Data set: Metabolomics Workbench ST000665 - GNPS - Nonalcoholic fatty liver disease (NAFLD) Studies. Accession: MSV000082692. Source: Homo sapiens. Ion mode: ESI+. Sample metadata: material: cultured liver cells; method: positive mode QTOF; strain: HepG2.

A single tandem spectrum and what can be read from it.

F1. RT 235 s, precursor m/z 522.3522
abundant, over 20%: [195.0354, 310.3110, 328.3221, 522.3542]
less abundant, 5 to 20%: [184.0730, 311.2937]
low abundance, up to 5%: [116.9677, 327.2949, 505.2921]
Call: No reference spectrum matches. Formula candidates: C26H53NO7P+ (76% of fragment height).
